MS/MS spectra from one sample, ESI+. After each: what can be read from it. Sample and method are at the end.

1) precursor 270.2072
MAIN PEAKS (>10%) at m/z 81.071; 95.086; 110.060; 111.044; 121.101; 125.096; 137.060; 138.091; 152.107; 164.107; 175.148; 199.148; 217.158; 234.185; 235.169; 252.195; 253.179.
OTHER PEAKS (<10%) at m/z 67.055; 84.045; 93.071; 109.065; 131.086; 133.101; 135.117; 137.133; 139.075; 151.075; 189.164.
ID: Ion C15H28NO3+, likely [M+H]+ of C15H27NO3; structure open. (p = 0.84). RT = 39.5 min

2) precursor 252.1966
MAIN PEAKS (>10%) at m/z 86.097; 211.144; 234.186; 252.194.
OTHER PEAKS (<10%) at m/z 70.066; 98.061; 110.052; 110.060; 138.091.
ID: Tentative composition C15H26NO2+. Some main peaks are unassigned, so the spectrum may be mixed. RT = 39.6 min

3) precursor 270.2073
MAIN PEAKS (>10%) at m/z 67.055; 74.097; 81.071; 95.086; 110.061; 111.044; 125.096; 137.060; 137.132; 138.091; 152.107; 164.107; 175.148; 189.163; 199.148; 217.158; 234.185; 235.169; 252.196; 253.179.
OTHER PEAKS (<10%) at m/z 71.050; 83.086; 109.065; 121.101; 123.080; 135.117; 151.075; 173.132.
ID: Ion C15H28NO3+, likely [M+H]+ of C15H27NO3; structure open. (p = 0.84). RT = 39.4 min

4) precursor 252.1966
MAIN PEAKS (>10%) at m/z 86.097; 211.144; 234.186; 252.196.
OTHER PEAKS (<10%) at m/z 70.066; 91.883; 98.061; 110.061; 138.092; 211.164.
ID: Tentative composition C15H26NO2+. A better scan would help confirm this. Some main peaks are unassigned, so the spectrum may be mixed. RT = 39.6 min

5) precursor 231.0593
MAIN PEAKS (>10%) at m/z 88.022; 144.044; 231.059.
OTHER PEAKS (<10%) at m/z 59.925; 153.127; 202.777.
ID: Ion C12H11N2OS+, likely [M+H]+ of C12H10N2OS; structure open. (p = 0.88). RT = 38.9 min

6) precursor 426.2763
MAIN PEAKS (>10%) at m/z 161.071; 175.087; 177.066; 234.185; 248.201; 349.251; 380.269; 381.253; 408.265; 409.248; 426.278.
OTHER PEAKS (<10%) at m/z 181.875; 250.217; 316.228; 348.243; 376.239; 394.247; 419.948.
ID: The ion is C25H36N3O3+. (p = 1.00). RT = 38.8 min

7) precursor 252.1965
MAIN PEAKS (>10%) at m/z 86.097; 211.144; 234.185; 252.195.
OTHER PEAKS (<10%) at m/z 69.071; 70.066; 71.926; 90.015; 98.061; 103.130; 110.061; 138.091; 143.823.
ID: Tentative composition C15H26NO2+. Some main peaks are unassigned, so the spectrum may be mixed. RT = 39.5 min

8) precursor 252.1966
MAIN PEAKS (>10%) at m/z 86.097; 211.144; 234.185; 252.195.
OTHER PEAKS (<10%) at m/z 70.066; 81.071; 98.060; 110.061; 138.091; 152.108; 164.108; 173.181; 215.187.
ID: Tentative composition C15H26NO2+. Some main peaks are unassigned, so the spectrum may be mixed. RT = 39.5 min

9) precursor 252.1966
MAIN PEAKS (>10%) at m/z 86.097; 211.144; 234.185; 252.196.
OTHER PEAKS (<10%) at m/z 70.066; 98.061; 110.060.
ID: Tentative composition C15H26NO2+. Some main peaks are unassigned, so the spectrum may be mixed. RT = 39.4 min

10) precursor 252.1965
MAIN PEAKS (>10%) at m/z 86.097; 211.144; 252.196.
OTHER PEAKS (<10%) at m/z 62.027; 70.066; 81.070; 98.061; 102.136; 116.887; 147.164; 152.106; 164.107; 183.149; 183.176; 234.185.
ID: Tentative composition C15H26NO2+. A better scan would help confirm this. Some main peaks are unassigned, so the spectrum may be mixed. RT = 39.4 min

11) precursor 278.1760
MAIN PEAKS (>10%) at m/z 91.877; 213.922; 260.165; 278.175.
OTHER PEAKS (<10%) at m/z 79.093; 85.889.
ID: Ion C16H24NO3+, likely [M+H]+ of C16H23NO3; structure open. (p = 0.76). RT = 38.9 min.
Possible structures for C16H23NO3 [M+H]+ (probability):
- CC1CC2CC(=O)C3(O)CC4CN5CCCC23C5(C1)O4 0.08
- CC1CC2C(=O)C(O)=C3CCCN4CCCC2(O)C34C1 0.03
- something else 0.89

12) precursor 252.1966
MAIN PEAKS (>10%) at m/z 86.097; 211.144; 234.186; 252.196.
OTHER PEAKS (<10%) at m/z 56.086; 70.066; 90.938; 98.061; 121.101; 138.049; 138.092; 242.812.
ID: Tentative composition C15H26NO2+. A better scan would help confirm this. Some main peaks are unassigned, so the spectrum may be mixed. RT = 39.6 min

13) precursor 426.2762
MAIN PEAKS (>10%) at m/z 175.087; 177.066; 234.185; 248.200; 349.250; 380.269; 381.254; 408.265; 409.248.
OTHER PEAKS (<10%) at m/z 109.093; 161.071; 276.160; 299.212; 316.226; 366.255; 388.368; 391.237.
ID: The ion is C25H36N3O3+. (p = 1.00). RT = 38.7 min

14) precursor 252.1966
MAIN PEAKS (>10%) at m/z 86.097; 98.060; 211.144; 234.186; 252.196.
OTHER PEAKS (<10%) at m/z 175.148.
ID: Tentative composition C15H26NO2+. Some main peaks are unassigned, so the spectrum may be mixed. RT = 39.4 min

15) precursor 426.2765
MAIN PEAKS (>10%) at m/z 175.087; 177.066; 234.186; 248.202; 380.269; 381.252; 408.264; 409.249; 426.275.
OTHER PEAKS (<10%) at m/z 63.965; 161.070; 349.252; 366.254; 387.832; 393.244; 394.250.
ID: The ion is C25H36N3O3+. (p = 1.00). RT = 38.8 min

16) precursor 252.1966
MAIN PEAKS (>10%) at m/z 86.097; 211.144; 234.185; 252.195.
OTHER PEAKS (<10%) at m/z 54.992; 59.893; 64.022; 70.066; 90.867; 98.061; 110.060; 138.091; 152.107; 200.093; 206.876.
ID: Tentative composition C15H26NO2+. Some main peaks are unassigned, so the spectrum may be mixed. RT = 39.5 min

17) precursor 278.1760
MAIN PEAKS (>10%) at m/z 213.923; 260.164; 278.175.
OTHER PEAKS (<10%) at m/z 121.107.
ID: Ion C16H24NO3+, likely [M+H]+ of C16H23NO3; structure open. (p = 0.73). RT = 39.2 min.
Possible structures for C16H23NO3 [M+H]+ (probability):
- CC1CC2CC(=O)C3(O)CC4CN5CCCC23C5(C1)O4 0.12
- CC1=CC2C(O)C(=O)C3(O)CCCN4CCCC2C43C1 0.04
- CC1CC2C(=O)C(O)=C3CCCN4CCCC2(O)C34C1 0.03
- something else 0.81

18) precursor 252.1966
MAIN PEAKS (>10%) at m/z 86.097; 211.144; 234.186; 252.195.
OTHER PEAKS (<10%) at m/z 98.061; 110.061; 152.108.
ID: Tentative composition C15H26NO2+. Some main peaks are unassigned, so the spectrum may be mixed. RT = 39.4 min

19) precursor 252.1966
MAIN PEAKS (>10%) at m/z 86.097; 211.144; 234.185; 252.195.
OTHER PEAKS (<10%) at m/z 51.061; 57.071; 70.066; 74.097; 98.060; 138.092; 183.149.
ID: Tentative composition C15H26NO2+. Some main peaks are unassigned, so the spectrum may be mixed. RT = 39.5 min

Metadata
Organism or sample type: Streptomyces coelicolor
Acquired on: Diones UltiMate 3000
Preparation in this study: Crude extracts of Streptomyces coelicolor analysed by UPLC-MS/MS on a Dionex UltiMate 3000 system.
Project: Streptomyces data August 2019
Tags: Streptomyces
